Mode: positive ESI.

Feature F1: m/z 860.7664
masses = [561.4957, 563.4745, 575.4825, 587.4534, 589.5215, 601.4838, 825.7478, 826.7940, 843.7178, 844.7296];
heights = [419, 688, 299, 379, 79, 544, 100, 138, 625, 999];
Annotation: Best ion formula, uncertain: C54H102NO6+. Much of the strong signal is not assigned to this ion. RT 1637 s.

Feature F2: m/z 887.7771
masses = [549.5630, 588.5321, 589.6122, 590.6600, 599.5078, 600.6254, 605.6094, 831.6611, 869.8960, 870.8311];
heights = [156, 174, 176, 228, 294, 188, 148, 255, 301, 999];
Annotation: Best ion formula, uncertain: C55H103N2O6+. This ion alone may not settle the call. RT 1625 s.

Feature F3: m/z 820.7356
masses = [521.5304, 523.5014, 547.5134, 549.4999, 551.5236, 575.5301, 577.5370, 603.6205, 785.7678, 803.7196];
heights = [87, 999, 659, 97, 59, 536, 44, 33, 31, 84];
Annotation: The ion is C51H98NO6+. This scan alone may not settle the call. RT 1627 s.

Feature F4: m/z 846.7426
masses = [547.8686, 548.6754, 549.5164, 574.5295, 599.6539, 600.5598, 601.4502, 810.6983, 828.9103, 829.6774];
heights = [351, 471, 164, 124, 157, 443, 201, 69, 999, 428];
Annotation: Best ion formula, uncertain: C53H98NO6+. The selected precursor is its M+2 isotope peak. RT 1595 s.

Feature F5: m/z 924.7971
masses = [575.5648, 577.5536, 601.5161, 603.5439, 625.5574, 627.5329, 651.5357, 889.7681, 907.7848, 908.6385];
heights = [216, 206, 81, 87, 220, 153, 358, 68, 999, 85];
annotation = ["", "C38H73O3+", "C39H69O4+", "", "C42H73O3+", "C41H71O4+", "C43H71O4+", "", "", ""]
Annotation: The ion is C59H106NO6+. Class: Glycerolipids. RT 1640 s.

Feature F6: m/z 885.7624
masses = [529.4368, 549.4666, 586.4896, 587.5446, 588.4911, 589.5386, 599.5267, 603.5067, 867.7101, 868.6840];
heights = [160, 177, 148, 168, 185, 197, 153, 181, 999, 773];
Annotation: Best ion formula, uncertain: C55H101N2O6+. This ion alone may not settle the call. RT 1597 s.

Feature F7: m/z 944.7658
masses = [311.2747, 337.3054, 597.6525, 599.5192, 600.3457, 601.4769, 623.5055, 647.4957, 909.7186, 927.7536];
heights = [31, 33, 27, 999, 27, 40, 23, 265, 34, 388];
annotation = ["", "", "", "C43H67O+", "", "", "", "", "", ""]
Annotation: C61H102NO6+; most likely C61H98O6 as [M+NH4]+. No structure assigned. Class: Glycerolipids. RT 1579 s.

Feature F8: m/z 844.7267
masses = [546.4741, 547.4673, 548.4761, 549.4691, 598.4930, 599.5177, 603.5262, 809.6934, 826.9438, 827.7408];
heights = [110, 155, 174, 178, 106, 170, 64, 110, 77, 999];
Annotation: The ion is C53H96NO6+. The selected precursor is its M+2 isotope peak. RT 1575 s.

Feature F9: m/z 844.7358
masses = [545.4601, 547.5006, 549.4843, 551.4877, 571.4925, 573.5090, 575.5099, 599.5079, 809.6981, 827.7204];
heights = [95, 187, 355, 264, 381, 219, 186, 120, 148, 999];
annotation = ["", "", "C35H65O4+", "", "C34H67O6+", "C34H69O6+", "", "", "C53H93O5+ (H2O + NH3 lost)", ""]
Annotation: The ion is C53H98NO6+. Class: Glycerolipids. RT 1611 s.

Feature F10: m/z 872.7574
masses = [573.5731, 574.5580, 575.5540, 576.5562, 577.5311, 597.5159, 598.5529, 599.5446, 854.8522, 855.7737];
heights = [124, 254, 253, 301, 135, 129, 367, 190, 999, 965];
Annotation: Best ion formula, uncertain: C55H100NO6+. The selected precursor is its M+2 isotope peak. RT 1605 s.

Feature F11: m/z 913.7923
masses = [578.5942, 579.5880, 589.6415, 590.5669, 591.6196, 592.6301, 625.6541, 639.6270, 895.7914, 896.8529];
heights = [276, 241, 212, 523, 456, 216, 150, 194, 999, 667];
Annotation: Best ion formula, uncertain: C57H105N2O6+. This ion alone may not settle the call. RT 1634 s.

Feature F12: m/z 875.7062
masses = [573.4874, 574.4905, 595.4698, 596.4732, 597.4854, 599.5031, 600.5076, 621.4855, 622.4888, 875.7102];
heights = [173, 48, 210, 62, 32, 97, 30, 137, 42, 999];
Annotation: Best ion formula, uncertain: C55H96NaO6+. RT 1599 s.

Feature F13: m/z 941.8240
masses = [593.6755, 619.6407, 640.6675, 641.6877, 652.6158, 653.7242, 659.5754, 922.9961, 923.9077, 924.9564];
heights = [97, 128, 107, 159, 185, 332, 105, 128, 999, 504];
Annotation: Best ion formula, uncertain: C59H109N2O6+. This ion alone may not settle the call. RT 1656 s.

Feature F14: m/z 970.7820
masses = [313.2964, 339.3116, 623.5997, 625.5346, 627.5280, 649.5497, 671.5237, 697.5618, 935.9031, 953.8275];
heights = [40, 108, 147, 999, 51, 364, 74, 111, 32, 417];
annotation = ["", "", "", "C45H69O+", "", "", "C42H71O6+", "C44H75NO5+•", "", ""]
Annotation: Best ion formula, uncertain: C63H104NO6+. RT 1599 s.

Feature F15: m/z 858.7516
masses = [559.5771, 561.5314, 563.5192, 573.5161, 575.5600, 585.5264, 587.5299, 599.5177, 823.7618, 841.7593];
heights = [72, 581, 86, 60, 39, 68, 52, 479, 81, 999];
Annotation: Best ion formula, uncertain: C54H100NO6+. This scan alone may not settle the call. RT 1612 s.

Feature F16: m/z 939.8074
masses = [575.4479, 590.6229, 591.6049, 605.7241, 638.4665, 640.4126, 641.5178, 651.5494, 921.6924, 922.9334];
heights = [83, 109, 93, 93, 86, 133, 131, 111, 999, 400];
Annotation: Best ion formula, uncertain: C59H107N2O6+. This ion alone may not settle the call. RT 1629 s.

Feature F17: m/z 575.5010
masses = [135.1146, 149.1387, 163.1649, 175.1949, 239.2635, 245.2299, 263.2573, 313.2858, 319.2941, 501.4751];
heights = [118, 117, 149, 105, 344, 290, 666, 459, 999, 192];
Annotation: Best ion formula, uncertain: C37H67O4+. Much of the strong signal is not assigned to this ion. RT 1653 s.

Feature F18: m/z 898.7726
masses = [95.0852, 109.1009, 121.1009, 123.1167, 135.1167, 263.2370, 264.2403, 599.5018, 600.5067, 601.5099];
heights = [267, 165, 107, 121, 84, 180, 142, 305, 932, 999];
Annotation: The ion is C57H102NO6+. The selected precursor is its M+2 isotope peak. RT 1601 s.

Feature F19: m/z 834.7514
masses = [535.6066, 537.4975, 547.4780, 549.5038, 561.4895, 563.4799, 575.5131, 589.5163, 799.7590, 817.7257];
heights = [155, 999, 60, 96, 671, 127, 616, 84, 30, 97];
annotation = ["", "", "", "", "C36H65O4+", "", "", "C38H69O4+", "", "C52H97O6+ (NH3 lost)"]
Annotation: The ion is C52H100NO6+. This scan alone may not settle the call. RT 1639 s.

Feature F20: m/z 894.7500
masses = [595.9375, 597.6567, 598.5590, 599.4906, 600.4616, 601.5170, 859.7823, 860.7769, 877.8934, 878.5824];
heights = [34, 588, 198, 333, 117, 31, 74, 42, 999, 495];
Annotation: Best ion formula, uncertain: C57H100NO6+. Much of the strong signal is not assigned to this ion. RT 1573 s.

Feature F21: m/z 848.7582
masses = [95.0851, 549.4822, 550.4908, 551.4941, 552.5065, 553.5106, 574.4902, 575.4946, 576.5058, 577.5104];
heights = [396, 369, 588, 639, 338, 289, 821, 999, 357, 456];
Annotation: Best ion formula, uncertain: C53H100NO6+. The selected precursor is its M+2 isotope peak. RT 1630 s.

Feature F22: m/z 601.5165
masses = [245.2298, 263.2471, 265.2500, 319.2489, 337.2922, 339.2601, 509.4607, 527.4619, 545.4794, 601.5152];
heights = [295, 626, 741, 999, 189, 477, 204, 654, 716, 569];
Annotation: Best ion formula, uncertain: C39H69O4+. This scan alone may not settle the call. Much of the strong signal is not assigned to this ion. RT 1653 s.

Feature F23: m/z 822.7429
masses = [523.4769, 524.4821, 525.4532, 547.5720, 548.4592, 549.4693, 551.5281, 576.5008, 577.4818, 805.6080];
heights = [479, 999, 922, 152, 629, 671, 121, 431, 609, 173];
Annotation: Best ion formula, uncertain: C51H98NO6+. The selected precursor is its M+2 isotope peak. RT 1626 s.

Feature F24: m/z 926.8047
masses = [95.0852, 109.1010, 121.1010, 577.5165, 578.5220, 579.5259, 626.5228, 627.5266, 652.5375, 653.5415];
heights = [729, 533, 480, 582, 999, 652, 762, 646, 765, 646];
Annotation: The ion is C59H106NO6+. Class: Glycerolipids. The selected precursor is its M+2 isotope peak. RT 1642 s.

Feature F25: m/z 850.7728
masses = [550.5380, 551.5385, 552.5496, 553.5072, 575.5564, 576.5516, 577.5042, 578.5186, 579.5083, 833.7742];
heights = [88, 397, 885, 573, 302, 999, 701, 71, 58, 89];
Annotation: Best ion formula, uncertain: C53H102NO6+. The selected precursor is its M+2 isotope peak. RT 1658 s.

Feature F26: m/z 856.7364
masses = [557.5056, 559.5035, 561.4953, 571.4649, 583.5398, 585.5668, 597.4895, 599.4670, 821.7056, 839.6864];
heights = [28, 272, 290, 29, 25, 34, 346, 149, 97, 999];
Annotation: The ion is C54H98NO6+. RT 1587 s.

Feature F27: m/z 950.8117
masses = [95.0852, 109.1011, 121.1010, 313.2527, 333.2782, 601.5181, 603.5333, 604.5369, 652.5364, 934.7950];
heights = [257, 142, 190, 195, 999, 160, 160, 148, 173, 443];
annotation = ["C7H11+", "C8H13+", "C9H13+", "C22H33O+", "C22H37O2+", "C39H69O4+", "C39H71O4+", "", "", "C61H106O6+•"]
Annotation: Best ion formula, uncertain: C61H108NO6+. RT 1642 s.

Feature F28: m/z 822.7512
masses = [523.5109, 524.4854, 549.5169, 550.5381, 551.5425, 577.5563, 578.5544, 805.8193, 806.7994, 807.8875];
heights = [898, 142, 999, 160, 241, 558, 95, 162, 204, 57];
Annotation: Best ion formula, uncertain: C51H100NO6+. This scan alone may not settle the call. RT 1648 s.

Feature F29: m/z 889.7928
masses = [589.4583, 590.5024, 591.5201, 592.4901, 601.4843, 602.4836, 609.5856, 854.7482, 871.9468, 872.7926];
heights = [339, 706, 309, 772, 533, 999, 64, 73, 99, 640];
annotation = ["", "C36H66N2O4+•", "C37H69NO4+•", "C36H66NO5+", "", "", "", "", "", "C55H104N2O5+•"]
Annotation: Best ion formula, uncertain: C55H105N2O6+. This ion alone may not settle the call. RT 1658 s.

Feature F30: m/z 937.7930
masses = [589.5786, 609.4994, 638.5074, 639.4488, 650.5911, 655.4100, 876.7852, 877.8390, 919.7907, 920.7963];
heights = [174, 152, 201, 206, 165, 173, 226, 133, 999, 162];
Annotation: Best ion formula, uncertain: C59H105N2O6+. This ion alone may not settle the call. RT 1602 s.

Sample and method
Organism: Homo sapiens
Material: plasma
Method: LC-MS positive mode, Orbitrap Velos, CSH column
Extract: modified Folch chloroform/methanol
Data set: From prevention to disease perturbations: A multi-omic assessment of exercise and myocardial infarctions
